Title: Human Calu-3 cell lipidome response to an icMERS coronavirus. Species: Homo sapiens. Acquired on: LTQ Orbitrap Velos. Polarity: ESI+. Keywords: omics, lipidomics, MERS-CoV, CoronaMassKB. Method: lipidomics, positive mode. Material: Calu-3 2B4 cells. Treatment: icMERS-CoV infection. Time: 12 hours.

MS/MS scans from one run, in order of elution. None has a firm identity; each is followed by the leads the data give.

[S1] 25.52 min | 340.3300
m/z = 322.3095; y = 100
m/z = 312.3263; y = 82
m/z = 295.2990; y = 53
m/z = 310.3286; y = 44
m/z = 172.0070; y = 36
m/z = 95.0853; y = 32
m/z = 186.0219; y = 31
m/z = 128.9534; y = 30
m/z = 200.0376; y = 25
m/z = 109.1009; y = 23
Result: Low-mass fragments fit 109.1009 C8H13+, 95.0853 C7H11+.

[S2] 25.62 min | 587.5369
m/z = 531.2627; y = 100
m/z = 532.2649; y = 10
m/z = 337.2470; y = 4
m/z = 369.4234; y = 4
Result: Best ion formula, uncertain: C39H71O3+. Another ion of the same compound would help confirm this.

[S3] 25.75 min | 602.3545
m/z = 384.1812; y = 100; assignment = C22H26NO5+
m/z = 165.9129; y = 32
m/z = 241.0731; y = 6; assignment = C15H10N2Na+
m/z = 219.1387; y = 5; assignment = C14H19O2+
m/z = 320.2378; y = 5; assignment = C23H30N+
m/z = 321.2402; y = 4; assignment = C18H34NaO3+
Result: Likely Cn1c(=O)n(Cc2cc(C(C)(C)C)c(O)c(C(C)(C)C)c2)c(=O)n(Cc2cc(C(C)(C)C)c(O)c(C(C)(C)C)c2)c1=O (C34H49N3O5, [M+Na]+). Likely class: Benzene and substituted derivatives. A better scan would help confirm this. (p = 0.73).
Chance of each structure for C34H49N3O5 [M+Na]+: Cn1c(=O)n(Cc2cc(C(C)(C)C)c(O)c(C(C)(C)C)c2)c(=O)n(Cc2cc(C(C)(C)C)c(O)c(C(C)(C)C)c2)c1=O, p=73%; other, p=27%

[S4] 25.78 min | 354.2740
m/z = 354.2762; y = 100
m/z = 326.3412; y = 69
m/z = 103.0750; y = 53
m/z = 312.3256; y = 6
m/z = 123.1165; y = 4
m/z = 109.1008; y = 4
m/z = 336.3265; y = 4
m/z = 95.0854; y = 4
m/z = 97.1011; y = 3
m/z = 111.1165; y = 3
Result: Best ion formula, uncertain: C22H37NNaO+. Another ion of the same compound would help confirm this.

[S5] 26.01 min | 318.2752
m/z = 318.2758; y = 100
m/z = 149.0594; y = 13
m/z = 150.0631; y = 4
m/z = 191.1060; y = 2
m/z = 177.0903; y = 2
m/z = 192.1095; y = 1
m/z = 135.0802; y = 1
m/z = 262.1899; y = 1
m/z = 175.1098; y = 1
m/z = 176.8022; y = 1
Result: The ion is C19H37NNaO+. Another ion of the same compound would help confirm this.

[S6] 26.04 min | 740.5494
m/z = 227.2003; y = 100; assignment = C14H27O2+
m/z = 171.1377; y = 96; assignment = C10H19O2+
Result: Likely CCCCCCCCCCCC(=O)OCCOCCOCCOCCOCCOCCOCCOCCOCCOC(=O)CCCCCCC or a close isomer (C38H74O12, [M+NH4]+). Likely class: Glycerolipids. (p = 0.71).
Chance of each structure for C38H74O12 [M+NH4]+: CCCCCCCCCCCC(=O)OCCOCCOCCOCCOCCOCCOCCOCCOCCOC(=O)CCCCCCC, p=71%; CCCCCCCCCCCC(=O)OCCOCCOCCOCCOCCOCCOCCOCCOCCOC(=O)C(CC)CCCC, p=6%; other, p=23%

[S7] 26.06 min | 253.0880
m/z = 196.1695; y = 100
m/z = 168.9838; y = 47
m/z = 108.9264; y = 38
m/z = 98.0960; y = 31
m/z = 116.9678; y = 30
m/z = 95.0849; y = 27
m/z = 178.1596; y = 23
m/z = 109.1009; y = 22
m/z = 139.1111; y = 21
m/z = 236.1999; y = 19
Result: Low-mass fragments fit 109.1009 C8H13+, 95.0849 C7H11+.

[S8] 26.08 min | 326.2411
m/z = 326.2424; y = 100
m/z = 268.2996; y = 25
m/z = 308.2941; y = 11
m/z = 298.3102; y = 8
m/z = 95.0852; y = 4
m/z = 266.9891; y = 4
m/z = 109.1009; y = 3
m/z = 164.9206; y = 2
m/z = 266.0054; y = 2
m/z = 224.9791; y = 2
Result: Low-mass fragments fit 109.1009 C8H13+, 95.0852 C7H11+.
